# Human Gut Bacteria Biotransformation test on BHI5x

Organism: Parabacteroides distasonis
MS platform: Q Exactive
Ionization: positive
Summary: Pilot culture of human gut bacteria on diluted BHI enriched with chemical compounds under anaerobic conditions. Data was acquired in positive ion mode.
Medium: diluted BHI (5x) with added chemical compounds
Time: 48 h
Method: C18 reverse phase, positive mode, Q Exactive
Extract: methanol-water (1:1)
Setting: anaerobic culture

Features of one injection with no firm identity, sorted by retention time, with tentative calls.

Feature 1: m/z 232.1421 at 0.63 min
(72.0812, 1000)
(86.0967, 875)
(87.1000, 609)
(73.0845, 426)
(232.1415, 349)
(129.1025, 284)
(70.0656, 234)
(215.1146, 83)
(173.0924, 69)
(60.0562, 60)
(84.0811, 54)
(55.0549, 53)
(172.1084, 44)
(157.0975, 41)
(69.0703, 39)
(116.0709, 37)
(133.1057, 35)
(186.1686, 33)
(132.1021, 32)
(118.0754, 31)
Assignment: Small ions: 173.0924 C7H13N2O3+, 129.1025 C6H13N2O+, 86.0967 C5H12N+, 84.0811 C5H10N+, 72.0812 C4H10N+, 70.0656 C4H8N+.

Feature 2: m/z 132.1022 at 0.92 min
(86.0967, 1000) = C5H12N+ (loss of CH2O2)
(113.9639, 112)
(72.9376, 106)
(90.9479, 49)
(132.1021, 35) = precursor
Assignment: [M+H]+ of C6H13NO2; a weak lead is Isoleucine, CCC(C)C(N)C(=O)O or something close to it. Likely class: Carboxylic acids and derivatives. (p = 0.61).
Possible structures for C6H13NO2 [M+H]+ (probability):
- Isoleucine, CCC(C)C(N)C(=O)O (0.61)
- Leucine, CC(C)CC(N)C(=O)O (0.06)
- other (0.33)

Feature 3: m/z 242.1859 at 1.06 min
(225.1602, 1000) = C12H21N2O2+ (loss of NH3)
(242.1867, 744) = precursor
(197.1651, 173) = C11H21N2O+ (loss of CH3NO)
(141.1023, 172) = C7H13N2O+
(84.0812, 125) = C5H10N+
(86.0967, 112) = C5H12N+
(129.1025, 69) = C6H13N2O+
(169.0974, 66) = C8H13N2O2+ (loss of C4H11N)
(112.0758, 44) = C6H10NO+
(113.1073, 43) = C6H13N2+
(85.0398, 42) = C3H5N2O+
(201.1240, 40)
Assignment: Likely formula C12H23N3O2 ([M+H]+, ion C12H24N3O2+). (p = 0.73).
Possible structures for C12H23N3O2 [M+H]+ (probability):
- 3-(4-aminobutyl)-6-(2-methylpropyl)piperazine-2,5-dione, CC(C)CC1NC(=O)C(CCCCN)NC1=O (0.40)
- 3-(4-aminobutyl)-6-[(2S)-butan-2-yl]piperazine-2,5-dione, CCC(C)C1NC(=O)C(CCCCN)NC1=O (in silico) (0.10)
- other (0.50)

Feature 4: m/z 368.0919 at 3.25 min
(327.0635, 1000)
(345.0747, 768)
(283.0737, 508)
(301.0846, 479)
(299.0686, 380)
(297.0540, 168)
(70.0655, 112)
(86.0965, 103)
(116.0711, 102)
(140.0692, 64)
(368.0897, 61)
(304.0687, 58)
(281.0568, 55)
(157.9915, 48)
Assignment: Small ions: 116.0711 C5H10NO2+, 86.0965 C5H12N+, 70.0655 C4H8N+.

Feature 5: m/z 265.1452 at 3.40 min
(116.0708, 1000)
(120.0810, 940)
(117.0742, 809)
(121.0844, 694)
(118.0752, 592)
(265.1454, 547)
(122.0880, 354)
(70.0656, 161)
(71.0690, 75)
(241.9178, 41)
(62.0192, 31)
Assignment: Small ions: 120.0810 C8H10N+, 70.0656 C4H8N+.

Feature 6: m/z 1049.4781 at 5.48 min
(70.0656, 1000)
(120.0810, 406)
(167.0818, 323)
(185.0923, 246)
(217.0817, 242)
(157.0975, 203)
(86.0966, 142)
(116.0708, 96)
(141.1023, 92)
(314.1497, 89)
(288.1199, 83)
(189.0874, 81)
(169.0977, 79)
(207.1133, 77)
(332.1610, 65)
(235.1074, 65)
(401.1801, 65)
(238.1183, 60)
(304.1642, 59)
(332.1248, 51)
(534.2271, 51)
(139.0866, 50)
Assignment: Small ions: 169.0977 C8H13N2O2+, 167.0818 C8H11N2O2+, 157.0975 C7H13N2O2+, 141.1023 C7H13N2O+, 139.0866 C7H11N2O+, 120.0810 C8H10N+, 116.0708 C5H10NO2+, 86.0966 C5H12N+, 70.0656 C4H8N+.

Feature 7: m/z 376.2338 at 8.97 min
(113.0599, 1000) = C6H9O2+
(376.2344, 182) = precursor
(125.0597, 63) = C7H9O2+
(53.0081, 53)
Assignment: Ion formula probably C18H34NO7+. (p = 0.64)

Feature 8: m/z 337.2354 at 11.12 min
(337.2346, 1000) = precursor
(249.1828, 823) = C14H26NaO2+ (loss of C4H8O2)
(235.1672, 380) = C13H24NaO2+
(137.0576, 292) = C6H10NaO2+
(319.2245, 290) = C18H32NaO3+ (loss of H2O)
(255.0460, 162)
(133.0646, 145) = C9H9O+
(125.0213, 138) = C4H6NaO3+
(64.9778, 103)
(221.1506, 95) = C12H22NaO2+
(207.0995, 91) = C10H16NaO3+
(265.0384, 88)
(131.8284, 77)
(59.9706, 54)
(58.9715, 54)
Assignment: Likely formula C18H34O4 ([M+Na]+, ion C18H34NaO4+). A better scan would help confirm this. (p = 0.74)

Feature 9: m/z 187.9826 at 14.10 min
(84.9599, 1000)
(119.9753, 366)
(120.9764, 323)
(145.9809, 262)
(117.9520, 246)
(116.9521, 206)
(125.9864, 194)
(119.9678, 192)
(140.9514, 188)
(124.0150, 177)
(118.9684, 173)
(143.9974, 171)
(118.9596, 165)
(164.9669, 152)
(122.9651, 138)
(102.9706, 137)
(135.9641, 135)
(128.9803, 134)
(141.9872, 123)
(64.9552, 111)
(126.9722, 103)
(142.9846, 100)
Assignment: Reads as inorganic or metal-containing ion. (p = 0.80)

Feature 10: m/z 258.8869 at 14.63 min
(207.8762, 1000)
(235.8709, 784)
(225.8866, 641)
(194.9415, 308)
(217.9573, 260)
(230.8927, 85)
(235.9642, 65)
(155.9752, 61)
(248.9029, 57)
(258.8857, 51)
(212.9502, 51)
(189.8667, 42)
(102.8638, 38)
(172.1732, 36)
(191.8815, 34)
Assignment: Likely iron adduct ion: Fe2C4H5NO5+. (p = 0.76)
